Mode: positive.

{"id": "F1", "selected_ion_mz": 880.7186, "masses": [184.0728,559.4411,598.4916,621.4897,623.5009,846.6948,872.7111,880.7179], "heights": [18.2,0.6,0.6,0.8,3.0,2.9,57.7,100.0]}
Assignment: Tentative composition C52H99NO7P+. RT 9.1 min.

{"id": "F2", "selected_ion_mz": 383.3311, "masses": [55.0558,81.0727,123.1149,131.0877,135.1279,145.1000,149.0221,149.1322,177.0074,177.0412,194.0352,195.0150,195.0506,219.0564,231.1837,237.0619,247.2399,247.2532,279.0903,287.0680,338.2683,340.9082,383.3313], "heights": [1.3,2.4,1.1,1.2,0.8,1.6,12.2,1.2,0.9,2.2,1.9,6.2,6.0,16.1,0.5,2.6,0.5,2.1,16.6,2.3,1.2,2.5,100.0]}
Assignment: Tentative composition C27H43O+. May be an in-source fragment. RT 9.5 min.

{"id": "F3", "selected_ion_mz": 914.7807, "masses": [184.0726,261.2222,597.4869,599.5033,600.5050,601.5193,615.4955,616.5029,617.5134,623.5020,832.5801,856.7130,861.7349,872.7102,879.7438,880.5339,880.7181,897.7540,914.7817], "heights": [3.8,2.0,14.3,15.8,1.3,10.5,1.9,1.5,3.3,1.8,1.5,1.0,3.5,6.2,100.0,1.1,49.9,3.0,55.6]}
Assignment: Mass differences fit H2O + NH3 to 879.7438. Fragment formulas: 879.7438 C57H99O6+, 601.5193 C39H69O4+, 599.5033 C39H67O4+, 597.4869 C39H65O4+. Tentative composition C57H104NO7+. RT 9.1 min.

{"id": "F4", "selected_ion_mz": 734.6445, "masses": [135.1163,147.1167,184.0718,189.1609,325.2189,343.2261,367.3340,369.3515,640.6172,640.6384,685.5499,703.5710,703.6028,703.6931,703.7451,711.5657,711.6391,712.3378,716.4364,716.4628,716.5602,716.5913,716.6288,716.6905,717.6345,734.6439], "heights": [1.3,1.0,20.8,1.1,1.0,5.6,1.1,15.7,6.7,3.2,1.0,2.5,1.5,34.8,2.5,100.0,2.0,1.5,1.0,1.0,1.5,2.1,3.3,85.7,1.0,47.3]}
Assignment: Tentative composition C49H84NO3+. This scan alone may not settle the call. Some main peaks are unassigned, so the spectrum may be mixed. RT 9.3 min.

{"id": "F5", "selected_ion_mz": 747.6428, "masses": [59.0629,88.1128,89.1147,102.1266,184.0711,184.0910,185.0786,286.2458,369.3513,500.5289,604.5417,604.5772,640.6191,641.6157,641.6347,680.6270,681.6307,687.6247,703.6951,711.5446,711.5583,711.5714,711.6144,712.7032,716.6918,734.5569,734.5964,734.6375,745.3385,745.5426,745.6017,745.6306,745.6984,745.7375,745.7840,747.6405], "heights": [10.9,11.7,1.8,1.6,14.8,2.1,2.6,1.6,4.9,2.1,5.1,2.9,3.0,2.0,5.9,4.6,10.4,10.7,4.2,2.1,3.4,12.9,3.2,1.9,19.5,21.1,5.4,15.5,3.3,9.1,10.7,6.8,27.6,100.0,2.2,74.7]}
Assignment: Mass differences fit C2H4O2 to 687.6247. By mass alone: 88.1128 C5H14N+. No confident formula. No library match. RT 9.3 min.

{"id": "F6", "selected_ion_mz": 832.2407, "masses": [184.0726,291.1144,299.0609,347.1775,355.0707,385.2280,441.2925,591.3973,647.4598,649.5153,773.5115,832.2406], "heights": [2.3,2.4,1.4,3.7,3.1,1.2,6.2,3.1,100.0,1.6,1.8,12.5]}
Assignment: Reads as siloxane background ion. This scan alone may not settle the call. Confidence 0.93. RT 9.1 min.

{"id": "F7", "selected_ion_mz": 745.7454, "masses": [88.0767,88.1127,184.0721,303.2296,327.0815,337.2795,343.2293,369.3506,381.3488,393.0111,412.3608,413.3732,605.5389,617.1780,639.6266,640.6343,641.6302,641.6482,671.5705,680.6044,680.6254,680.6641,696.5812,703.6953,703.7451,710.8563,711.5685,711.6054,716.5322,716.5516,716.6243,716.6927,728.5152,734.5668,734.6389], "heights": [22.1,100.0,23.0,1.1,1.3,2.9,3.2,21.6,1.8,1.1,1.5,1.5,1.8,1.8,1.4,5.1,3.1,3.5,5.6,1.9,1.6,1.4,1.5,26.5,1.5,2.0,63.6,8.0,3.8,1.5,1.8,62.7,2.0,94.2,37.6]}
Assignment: Mass differences fit C3H6 to 703.6953. By mass alone: 88.1127 C5H14N+, 88.0767 C4H10NO+. No confident formula. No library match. RT 9.3 min.

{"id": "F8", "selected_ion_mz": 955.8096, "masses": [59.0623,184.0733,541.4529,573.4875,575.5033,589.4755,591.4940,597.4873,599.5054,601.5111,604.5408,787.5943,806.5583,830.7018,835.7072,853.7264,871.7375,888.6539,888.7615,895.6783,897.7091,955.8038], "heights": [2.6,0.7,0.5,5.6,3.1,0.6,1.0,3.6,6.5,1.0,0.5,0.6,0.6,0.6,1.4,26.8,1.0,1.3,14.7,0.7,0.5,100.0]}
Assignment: Tentative composition C59H107N2O7+. This ion alone may not settle the call. Confidence 0.73. RT 9.1 min.

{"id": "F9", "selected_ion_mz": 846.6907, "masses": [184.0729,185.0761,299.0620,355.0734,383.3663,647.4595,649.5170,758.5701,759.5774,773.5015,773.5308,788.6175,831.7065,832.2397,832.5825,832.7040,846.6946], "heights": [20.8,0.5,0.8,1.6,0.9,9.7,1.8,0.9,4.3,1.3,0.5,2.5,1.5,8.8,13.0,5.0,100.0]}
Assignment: Likely the lipid PC 40:0 (C48H96NO8P, [M+H]+). RT 9.1 min.

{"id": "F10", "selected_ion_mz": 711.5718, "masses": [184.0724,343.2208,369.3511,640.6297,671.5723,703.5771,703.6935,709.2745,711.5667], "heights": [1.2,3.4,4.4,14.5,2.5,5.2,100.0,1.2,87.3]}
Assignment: Tentative composition C47H76NaO3+. This scan alone may not settle the call. Some main peaks are unassigned, so the spectrum may be mixed. RT 9.3 min.

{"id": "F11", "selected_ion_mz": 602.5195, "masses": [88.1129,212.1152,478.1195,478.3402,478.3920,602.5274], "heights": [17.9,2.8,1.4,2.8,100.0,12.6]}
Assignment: By mass alone: 88.1129 C5H14N+. Ranked ion formulas (unconfirmed): C38H68NO4+ (76% of fragment height). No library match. RT 9.2 min.

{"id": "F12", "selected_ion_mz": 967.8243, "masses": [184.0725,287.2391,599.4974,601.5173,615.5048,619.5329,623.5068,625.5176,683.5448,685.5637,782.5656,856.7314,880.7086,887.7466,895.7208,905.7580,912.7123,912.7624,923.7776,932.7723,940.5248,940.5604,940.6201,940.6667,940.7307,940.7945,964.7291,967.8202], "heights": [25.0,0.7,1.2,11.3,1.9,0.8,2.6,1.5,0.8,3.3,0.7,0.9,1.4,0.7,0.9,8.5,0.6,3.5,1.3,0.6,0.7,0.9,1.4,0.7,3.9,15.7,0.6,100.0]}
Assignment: Peaks explained: 923.7776 C56H108O7P+, 685.5637 C39H78N2O5P+, 184.0725 C5H15NO4P+. Tentative composition C57H112N2O7P+. RT 9.2 min.

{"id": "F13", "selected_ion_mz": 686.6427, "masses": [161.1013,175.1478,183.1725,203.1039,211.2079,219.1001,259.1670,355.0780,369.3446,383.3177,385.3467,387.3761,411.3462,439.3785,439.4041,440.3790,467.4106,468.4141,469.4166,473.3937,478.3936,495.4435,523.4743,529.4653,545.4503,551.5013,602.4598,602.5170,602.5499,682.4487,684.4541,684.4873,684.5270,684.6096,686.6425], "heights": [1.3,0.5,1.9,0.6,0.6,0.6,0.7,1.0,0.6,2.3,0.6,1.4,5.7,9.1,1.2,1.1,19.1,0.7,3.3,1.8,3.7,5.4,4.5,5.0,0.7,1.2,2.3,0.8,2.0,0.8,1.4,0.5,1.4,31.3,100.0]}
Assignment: Composition C43H85NNaO3+; not identified further. This ion alone may not settle the call. RT 9.2 min.

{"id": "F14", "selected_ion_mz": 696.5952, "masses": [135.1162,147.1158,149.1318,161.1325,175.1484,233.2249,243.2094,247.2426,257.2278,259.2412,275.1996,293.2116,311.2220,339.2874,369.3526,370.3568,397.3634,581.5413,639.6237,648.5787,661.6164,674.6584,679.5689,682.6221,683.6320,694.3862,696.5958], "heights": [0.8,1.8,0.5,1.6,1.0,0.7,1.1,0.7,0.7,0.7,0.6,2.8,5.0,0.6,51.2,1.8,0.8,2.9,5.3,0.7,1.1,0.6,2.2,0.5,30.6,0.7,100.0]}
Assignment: Likely the lipid CE 18:3;O2 (C45H74O4, [M+NH4]+). Confidence 0.71. RT 9.3 min.

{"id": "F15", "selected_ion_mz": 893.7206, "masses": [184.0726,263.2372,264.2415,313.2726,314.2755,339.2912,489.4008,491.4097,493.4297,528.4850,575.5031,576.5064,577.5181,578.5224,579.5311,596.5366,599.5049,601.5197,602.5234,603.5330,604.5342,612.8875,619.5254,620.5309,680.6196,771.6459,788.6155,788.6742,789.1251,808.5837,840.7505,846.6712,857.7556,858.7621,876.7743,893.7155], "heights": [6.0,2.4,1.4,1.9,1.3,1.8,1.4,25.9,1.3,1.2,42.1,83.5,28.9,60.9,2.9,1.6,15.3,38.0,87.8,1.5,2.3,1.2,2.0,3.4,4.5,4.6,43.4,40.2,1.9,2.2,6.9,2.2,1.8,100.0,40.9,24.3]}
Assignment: Tentative composition C55H98NaO7+. This ion alone may not settle the call. Confidence 0.62. RT 9.4 min.

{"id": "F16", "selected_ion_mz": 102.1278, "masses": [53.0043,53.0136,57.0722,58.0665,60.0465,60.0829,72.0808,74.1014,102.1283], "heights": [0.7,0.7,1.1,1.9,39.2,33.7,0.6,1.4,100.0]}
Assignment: Tentative composition C6H16N+. RT 9.5 min.

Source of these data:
Source: Mus musculus
Sample metadata: material: plasma; time: 10 months; treatment: maternal Mediterranean high-fat diet, no BPA
Project: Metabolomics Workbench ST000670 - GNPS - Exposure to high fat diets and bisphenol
